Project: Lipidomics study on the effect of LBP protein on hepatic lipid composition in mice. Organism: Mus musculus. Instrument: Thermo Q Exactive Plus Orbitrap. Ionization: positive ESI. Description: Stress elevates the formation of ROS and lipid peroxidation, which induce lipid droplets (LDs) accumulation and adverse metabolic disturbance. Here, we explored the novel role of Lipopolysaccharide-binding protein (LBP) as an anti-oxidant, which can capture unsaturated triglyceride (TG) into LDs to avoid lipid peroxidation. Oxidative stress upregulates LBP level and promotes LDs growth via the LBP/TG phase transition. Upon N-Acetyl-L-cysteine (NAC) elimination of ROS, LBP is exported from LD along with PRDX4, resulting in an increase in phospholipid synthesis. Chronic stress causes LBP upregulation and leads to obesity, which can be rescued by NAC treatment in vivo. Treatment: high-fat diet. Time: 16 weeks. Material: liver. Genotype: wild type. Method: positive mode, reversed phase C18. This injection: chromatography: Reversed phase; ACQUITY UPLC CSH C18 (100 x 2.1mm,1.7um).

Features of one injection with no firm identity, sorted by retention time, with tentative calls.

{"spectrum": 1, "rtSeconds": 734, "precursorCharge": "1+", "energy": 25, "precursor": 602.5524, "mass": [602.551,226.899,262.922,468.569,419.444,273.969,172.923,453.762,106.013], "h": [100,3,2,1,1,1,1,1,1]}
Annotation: Ion formula C37H73NNaO3+; adduct and structure open. This ion alone may not settle the call.

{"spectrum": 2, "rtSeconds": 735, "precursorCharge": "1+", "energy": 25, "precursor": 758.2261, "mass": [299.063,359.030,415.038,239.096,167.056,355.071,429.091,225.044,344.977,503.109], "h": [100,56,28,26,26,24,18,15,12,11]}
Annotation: Likely siloxane background ion.

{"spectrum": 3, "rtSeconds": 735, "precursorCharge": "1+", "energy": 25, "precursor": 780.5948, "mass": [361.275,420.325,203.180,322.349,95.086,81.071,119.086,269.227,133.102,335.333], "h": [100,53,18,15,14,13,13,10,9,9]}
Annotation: Ion formula C45H83NO7P+; adduct and structure open.

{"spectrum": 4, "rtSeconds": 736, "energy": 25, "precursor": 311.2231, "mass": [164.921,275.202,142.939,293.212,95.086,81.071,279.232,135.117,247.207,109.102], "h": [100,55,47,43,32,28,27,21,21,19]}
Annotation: Ion formula C18H31O4+; adduct and structure open. The spectrum may be mixed.
Assigned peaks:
- m/z 293.212 C18H29O3+ loss of H2O
- m/z 275.202 C18H27O2+ loss of 2 H2O
- m/z 135.117 C10H15+
- m/z 109.102 C8H13+
- m/z 95.086 C7H11+
- m/z 81.071 C6H9+

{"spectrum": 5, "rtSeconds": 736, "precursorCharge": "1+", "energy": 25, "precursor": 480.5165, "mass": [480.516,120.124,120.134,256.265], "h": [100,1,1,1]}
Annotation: Ion formula C32H66NO+; adduct and structure open. A better scan would help confirm this.

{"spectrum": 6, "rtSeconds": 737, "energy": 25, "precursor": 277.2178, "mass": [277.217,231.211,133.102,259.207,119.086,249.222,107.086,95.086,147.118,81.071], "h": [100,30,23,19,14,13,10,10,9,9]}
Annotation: Losses from the precursor: H2O to 259.207. By mass alone: 147.118 C11H15+, 133.102 C10H13+, 119.086 C9H11+, 107.086 C8H11+, 95.086 C7H11+, 81.071 C6H9+.

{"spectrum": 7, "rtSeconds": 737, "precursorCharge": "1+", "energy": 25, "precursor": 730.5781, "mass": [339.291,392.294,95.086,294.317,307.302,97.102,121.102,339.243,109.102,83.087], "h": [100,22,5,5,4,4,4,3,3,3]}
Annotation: Ion formula C41H81NO7P+; adduct and structure open.

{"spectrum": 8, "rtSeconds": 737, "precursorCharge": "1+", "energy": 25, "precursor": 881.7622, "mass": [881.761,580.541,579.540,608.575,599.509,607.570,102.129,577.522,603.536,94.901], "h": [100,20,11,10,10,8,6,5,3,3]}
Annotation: Ion formula C55H102NaO6+; adduct and structure open.

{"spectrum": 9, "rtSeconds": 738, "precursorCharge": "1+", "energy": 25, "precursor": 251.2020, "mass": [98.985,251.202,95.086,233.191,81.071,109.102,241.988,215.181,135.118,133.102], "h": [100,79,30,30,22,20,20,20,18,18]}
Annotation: Ion formula C16H27O2+; adduct and structure open.
Assigned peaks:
- m/z 251.202 C16H27O2+ precursor
- m/z 215.181 C16H23+ loss of 2 H2O
- m/z 135.118 C10H15+
- m/z 133.102 C10H13+
- m/z 109.102 C8H13+
- m/z 95.086 C7H11+
- m/z 81.071 C6H9+

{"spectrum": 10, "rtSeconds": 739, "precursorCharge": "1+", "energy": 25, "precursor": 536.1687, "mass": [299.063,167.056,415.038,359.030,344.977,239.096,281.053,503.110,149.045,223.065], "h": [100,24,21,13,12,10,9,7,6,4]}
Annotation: Likely siloxane background ion.

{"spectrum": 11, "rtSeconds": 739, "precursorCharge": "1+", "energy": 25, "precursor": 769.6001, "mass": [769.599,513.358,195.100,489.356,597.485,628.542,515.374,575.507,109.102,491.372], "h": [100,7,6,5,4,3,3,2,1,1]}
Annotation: Best ion formula, uncertain: C46H82NaO7+.
Assigned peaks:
- m/z 769.599 C46H82NaO7+ precursor
- m/z 515.374 C30H52NaO5+
- m/z 513.358 C30H50NaO5+
- m/z 195.100 C9H16NaO3+
- m/z 109.102 C8H13+

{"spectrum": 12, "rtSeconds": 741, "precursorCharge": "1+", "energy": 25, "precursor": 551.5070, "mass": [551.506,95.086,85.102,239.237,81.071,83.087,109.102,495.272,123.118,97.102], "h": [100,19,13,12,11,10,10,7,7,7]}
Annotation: Ion formula C35H67O4+; adduct and structure open.
Assigned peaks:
- m/z 551.506 C35H67O4+ precursor
- m/z 123.118 C9H15+
- m/z 109.102 C8H13+
- m/z 97.102 C7H13+
- m/z 95.086 C7H11+
- m/z 85.102 C6H13+
- m/z 83.087 C6H11+
- m/z 81.071 C6H9+

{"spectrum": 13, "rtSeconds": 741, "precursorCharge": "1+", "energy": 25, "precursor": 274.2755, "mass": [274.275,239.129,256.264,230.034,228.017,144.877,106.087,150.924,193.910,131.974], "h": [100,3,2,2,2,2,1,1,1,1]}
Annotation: Best ion formula, uncertain: C16H36NO2+.

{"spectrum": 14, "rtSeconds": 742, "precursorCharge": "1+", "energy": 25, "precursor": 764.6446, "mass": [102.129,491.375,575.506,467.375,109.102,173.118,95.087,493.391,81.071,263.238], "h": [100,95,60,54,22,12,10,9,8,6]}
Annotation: Best ion formula, uncertain: C46H86NO7+.

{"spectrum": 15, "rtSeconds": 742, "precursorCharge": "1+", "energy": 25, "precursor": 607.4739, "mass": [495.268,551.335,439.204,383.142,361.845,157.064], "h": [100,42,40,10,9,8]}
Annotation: Ion formula C35H68KO5+; adduct and structure open. This ion alone may not settle the call. Much of the strong signal is not assigned to this ion.

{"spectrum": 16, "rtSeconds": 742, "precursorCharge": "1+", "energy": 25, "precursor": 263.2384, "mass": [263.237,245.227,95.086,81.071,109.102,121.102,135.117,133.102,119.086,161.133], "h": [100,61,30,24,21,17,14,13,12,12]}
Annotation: By mass alone: 161.133 C12H17+, 135.117 C10H15+, 133.102 C10H13+, 121.102 C9H13+, 119.086 C9H11+, 109.102 C8H13+, 95.086 C7H11+, 81.071 C6H9+.

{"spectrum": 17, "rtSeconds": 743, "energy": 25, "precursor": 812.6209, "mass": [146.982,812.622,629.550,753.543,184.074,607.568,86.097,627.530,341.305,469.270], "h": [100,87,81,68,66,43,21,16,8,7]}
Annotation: Tentatively the lipid PC 36:0 (C44H88NO8P, [M+Na]+).
Assigned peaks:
- m/z 812.622 C44H88NNaO8P+ precursor
- m/z 607.568 C37H76NaO4+
- m/z 146.982 C2H5NaO4P+
- m/z 86.097 C5H12N+

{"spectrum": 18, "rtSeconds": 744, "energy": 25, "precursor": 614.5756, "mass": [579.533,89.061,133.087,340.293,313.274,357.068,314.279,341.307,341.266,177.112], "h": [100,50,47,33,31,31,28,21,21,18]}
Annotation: By mass alone: 133.087 C6H13O3+, 89.061 C4H9O2+.

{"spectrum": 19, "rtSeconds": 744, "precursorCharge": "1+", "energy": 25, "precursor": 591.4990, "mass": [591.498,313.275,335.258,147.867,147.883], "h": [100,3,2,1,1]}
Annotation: Ion formula C35H68NaO5+; adduct and structure open. A better scan would help confirm this.

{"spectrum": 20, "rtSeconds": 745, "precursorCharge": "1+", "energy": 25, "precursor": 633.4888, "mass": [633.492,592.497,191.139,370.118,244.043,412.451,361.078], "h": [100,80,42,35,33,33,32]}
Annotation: Ion formula C37H70KO5+; adduct and structure open. This ion alone may not settle the call. Much of the strong signal is not assigned to this ion.

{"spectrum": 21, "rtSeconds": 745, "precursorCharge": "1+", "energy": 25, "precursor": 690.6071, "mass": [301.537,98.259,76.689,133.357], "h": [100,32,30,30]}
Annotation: Best ion formula, uncertain: C43H80NO5+. A better scan would help confirm this. Much of the strong signal is not assigned to this ion.

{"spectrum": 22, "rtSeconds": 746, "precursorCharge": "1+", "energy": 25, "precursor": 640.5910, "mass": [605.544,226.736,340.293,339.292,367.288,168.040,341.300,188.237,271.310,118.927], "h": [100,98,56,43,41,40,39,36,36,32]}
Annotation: Best ion formula, uncertain: C39H78NO5+. Much of the strong signal is not assigned to this ion.

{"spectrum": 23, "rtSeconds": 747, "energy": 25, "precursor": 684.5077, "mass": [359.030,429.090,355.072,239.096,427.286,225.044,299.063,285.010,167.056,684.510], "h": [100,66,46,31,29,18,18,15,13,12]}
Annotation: Likely siloxane background ion.

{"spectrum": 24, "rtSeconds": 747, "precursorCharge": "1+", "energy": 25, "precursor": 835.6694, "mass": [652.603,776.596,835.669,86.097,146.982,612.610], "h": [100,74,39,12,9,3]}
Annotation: Ion formula C47H93N2NaO6P+; adduct and structure open.

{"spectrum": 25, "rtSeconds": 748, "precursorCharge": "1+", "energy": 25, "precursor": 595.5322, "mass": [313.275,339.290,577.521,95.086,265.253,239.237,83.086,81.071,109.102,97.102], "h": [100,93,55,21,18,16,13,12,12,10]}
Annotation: Ion formula C37H71O5+; adduct and structure open.

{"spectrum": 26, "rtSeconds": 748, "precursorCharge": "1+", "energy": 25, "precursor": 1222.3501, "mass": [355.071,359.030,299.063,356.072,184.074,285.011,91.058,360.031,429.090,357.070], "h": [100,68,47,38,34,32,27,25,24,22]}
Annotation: Likely siloxane background ion.

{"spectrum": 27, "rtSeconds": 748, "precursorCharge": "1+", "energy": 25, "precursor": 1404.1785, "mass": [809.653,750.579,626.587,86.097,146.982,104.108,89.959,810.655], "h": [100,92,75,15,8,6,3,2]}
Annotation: By mass alone: 104.108 C5H14NO+, 86.097 C5H12N+.

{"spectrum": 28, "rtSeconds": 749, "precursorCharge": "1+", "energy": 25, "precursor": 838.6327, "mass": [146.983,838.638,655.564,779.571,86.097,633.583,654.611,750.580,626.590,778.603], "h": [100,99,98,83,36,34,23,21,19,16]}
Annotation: By mass alone: 86.097 C5H12N+.

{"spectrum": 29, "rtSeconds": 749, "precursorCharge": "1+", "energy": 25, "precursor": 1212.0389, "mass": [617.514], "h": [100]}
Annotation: Ion formula C74H140NaO10+; adduct and structure open. This ion alone may not settle the call. Much of the strong signal is not assigned to this ion.

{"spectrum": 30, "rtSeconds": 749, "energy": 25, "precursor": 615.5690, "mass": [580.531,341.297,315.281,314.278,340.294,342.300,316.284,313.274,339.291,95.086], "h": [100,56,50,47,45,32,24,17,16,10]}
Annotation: By mass alone: 95.086 C7H11+.
